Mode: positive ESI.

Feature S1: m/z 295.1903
67.0545=31 C5H7+ / 81.0700=40 C6H9+ / 83.0856=32 C6H11+ / 93.0698=32 C7H9+ / 95.0854=33 C7H11+ /
107.0854=30 C8H11+ loss of C9H16O4 / 121.1010=65 C9H13+ loss of C8H14O4 / 133.1010=24 C10H13+ loss of C7H14O4 / 135.1166=51 C10H15+ loss of C7H12O4 / 137.0596=50 C8H9O2+ loss of C9H18O2 /
147.1166=30 C11H15+ loss of C6H12O4 / 151.1116=31 C10H15O+ loss of C7H12O3 / 259.2055=21 / 277.2158=100
Result: Ion C17H27O4+, likely [M+H]+ of C17H26O4; structure open. Retention 5.1 min.

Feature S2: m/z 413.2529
55.0547=28 C4H7+ / 81.0700=66 C6H9+ / 83.0856=46 C6H11+ / 93.0699=30 C7H9+ / 97.1012=87 C7H13+ /
107.0854=38 C8H11+ / 109.1013=27 C8H13+ / 123.1167=100 C9H15+ / 125.0960=94 C8H13O+ / 133.1012=39 C10H13+ /
187.1326=40 C10H19O3+ / 189.1120=57 C9H17O4+ / 227.1277=27 C12H19O4+ loss of C10H18O3 / 413.2535=62 precursor
Result: Ion formula probably C22H37O7+. Another ion of the same compound would help confirm this. Retention 5.1 min.

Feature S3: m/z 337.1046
81.0699=7 C6H9+ / 93.0698=8 C7H9+ / 95.0853=7 C7H11+ / 105.0700=4 C8H9+ / 107.0855=8 C8H11+ /
119.0856=5 C9H11+ / 121.1010=6 C9H13+ / 127.1116=4 / 147.1163=5 C11H15+ loss of C7H3NaO5 / 149.1326=4 /
167.1062=5 C10H15O2+ loss of C8H3NaO3 / 301.2146=5 / 319.2260=8 / 337.1046=100 precursor
Result: Ion C18H18NaO5+, likely [M+Na]+ of C18H18O5; structure open. Retention 5.1 min.

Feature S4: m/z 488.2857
95.0855=8 C7H11+ / 97.1011=7 C7H13+ / 103.0388=6 C4H7O3+ / 107.0855=7 C8H11+ / 121.1012=6 C9H13+ /
125.0962=18 C8H13O+ / 135.1164=11 C10H15+ / 145.1013=7 C11H13+ / 163.1119=26 C11H15O+ / 189.1117=16 C9H17O4+ /
227.1275=100 C12H19O4+ / 245.1380=25 C12H21O5+ / 283.1540=8 C15H23O5+ / 453.2455=24
Result: Ion formula probably C24H42NO9+. Another ion of the same compound would help confirm this. Retention 5.1 min.

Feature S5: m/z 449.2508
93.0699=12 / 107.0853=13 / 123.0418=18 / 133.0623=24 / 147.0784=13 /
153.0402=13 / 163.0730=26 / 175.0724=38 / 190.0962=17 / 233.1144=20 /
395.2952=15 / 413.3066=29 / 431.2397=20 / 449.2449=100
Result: Neutral losses: H2O to 431.2397. Small ions: 107.0853 C8H11+, 93.0699 C7H9+. Formula: undetermined. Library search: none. Retention 5.1 min.

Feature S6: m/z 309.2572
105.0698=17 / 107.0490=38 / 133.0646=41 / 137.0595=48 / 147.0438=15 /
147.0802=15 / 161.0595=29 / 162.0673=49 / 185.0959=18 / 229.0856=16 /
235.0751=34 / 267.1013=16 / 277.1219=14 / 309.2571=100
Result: Ion formula probably C23H33+. A better scan would help confirm this. Much of the strong signal is not assigned to this ion. Retention 5.2 min.

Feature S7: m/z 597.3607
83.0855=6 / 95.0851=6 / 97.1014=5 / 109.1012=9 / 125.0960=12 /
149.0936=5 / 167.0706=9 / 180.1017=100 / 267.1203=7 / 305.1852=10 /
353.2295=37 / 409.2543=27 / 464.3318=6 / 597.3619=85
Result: Ion formula probably C30H54NaO10+. A better scan would help confirm this. Retention 5.2 min.

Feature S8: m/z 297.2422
67.0545=72 C5H7+ / 69.0702=47 C5H9+ / 81.0700=93 C6H9+ / 83.0855=36 C6H11+ / 93.0699=44 C7H9+ /
95.0854=100 C7H11+ / 97.1010=45 C7H13+ / 107.0854=57 C8H11+ loss of C10H22O3 / 109.1011=69 C8H13+ loss of C10H20O3 / 121.1012=34 C9H13+ loss of C9H20O3 /
125.0960=37 C8H13O+ loss of C10H20O2 / 135.1167=58 C10H15+ loss of C8H18O3 / 261.2213=41 C18H29O+ loss of 2 H2O / 279.2318=98 C18H31O2+ loss of H2O
Result: Tentatively the lipid FA 18:1;O2 (C18H34O4, [M+H-H2O]+). Retention 5.2 min.

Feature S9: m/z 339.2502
81.0700=5 C6H9+ / 93.0694=3 C7H9+ / 95.0856=6 C7H11+ / 107.0847=4 C8H11+ / 109.1003=4 C8H13+ /
119.0848=3 C9H11+ / 121.1003=3 C9H13+ / 133.1004=3 C10H13+ / 135.1159=3 C10H15+ / 147.1161=3 C11H15+ loss of C7H21NaO4 /
159.1156=3 / 161.1312=3 / 321.2580=12 / 339.2486=100 precursor
Result: Ion formula probably C18H36NaO4+. The call may need more than this one scan. Retention 5.2 min.
Candidates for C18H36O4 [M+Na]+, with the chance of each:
  9,10-Dihydroxystearic acid, CCCCCCCCC(O)C(O)CCCCCCCC(=O)O 0.11
  something else 0.89

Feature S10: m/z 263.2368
67.0545=31 C5H7+ loss of C13H24O / 81.0700=63 C6H9+ loss of C12H22O / 93.0699=23 C7H9+ loss of C11H22O / 95.0855=67 C7H11+ loss of C11H20O / 107.0854=22 C8H11+ loss of C10H20O /
109.1011=40 C8H13+ loss of C10H18O / 119.0854=18 C9H11+ loss of C9H20O / 121.1011=32 C9H13+ loss of C9H18O / 133.1010=23 C10H13+ loss of C8H18O / 135.1167=25 C10H15+ loss of C8H16O /
147.1165=20 C11H15+ loss of C7H16O / 149.1323=22 C11H17+ loss of C7H14O / 245.2262=44 C18H29+ loss of H2O / 263.2366=100 precursor
Result: Composition C18H31O+; not identified further. Class: Fatty Acyls. Retention 5.2 min.

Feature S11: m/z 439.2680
55.0547=33 C4H7+ / 67.0545=55 C5H7+ / 81.0700=79 C6H9+ / 83.0856=50 C6H11+ / 93.0699=57 C7H9+ /
95.0855=38 C7H11+ / 97.1011=90 C7H13+ / 107.0854=71 C8H11+ / 121.1010=31 C9H13+ / 125.0959=100 C8H13O+ /
149.1324=40 C11H17+ / 189.1120=68 C9H17O4+ / 227.1271=33 C12H19O4+ / 439.2684=81 precursor
Result: Ion formula probably C24H39O7+. Retention 5.2 min.

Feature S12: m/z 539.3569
55.0547=42 C4H7+ / 67.0546=38 C5H7+ / 69.0701=32 C5H9+ / 79.0544=29 C6H7+ / 83.0856=55 C6H11+ /
93.0697=35 C7H9+ / 97.1011=79 C7H13+ / 107.0855=36 C8H11+ / 125.0959=100 C8H13O+ / 139.0749=35 C8H11O2+ /
153.0914=32 C9H13O2+ / 189.1118=62 C9H17O4+ / 227.1277=76 C12H19O4+ / 277.2159=61 C18H29O2+
Result: Ion formula probably C30H51O8+. A better scan would help confirm this. Retention 5.2 min.

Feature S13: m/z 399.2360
55.0547=19 C4H7+ / 67.0545=70 C5H7+ / 81.0699=21 C6H9+ / 83.0855=27 C6H11+ / 95.0855=18 C7H11+ /
97.1012=63 C7H13+ / 107.0854=24 C8H11+ / 109.1011=100 C8H13+ / 119.0853=11 C9H11+ / 125.0960=75 C8H13O+ /
173.1174=23 C9H17O3+ / 189.1119=45 C9H17O4+ / 227.1269=18 C12H19O4+ loss of C9H16O3 / 399.2373=39 precursor
Result: Ion C21H35O7+, likely [M+H]+ of C21H34O7; structure open. A better scan would help confirm this. Retention 5.2 min.

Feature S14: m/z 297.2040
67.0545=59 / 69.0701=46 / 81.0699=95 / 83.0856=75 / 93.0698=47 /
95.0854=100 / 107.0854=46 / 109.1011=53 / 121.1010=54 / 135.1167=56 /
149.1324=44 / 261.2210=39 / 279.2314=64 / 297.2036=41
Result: Small ions: 149.1324 C11H17+, 135.1167 C10H15+, 121.1010 C9H13+, 109.1011 C8H13+, 107.0854 C8H11+, 95.0854 C7H11+, 93.0698 C7H9+, 83.0856 C6H11+, 81.0699 C6H9+, 69.0701 C5H9+, 67.0545 C5H7+. Formula: undetermined. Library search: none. Retention 5.2 min.

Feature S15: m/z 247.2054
81.0699=18 C6H9+ loss of C11H18O / 93.0699=20 C7H9+ loss of C10H18O / 95.0856=19 C7H11+ loss of C10H16O / 105.0697=18 C8H9+ loss of C9H18O / 107.0854=22 C8H11+ loss of C9H16O /
119.0853=20 C9H11+ loss of C8H16O / 121.1010=23 C9H13+ loss of C8H14O / 124.0868=100 / 133.1009=23 C10H13+ loss of C7H14O / 135.0205=34 /
145.1011=21 C11H13+ loss of C6H14O / 147.1166=20 C11H15+ loss of C6H12O / 187.1481=26 C14H19+ loss of C3H8O / 247.2055=84 precursor
Result: Composition C17H27O+; not identified further. Retention 5.2 min.

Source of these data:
Source given for the study: environmental samples
Instrument: Q Exactive
Study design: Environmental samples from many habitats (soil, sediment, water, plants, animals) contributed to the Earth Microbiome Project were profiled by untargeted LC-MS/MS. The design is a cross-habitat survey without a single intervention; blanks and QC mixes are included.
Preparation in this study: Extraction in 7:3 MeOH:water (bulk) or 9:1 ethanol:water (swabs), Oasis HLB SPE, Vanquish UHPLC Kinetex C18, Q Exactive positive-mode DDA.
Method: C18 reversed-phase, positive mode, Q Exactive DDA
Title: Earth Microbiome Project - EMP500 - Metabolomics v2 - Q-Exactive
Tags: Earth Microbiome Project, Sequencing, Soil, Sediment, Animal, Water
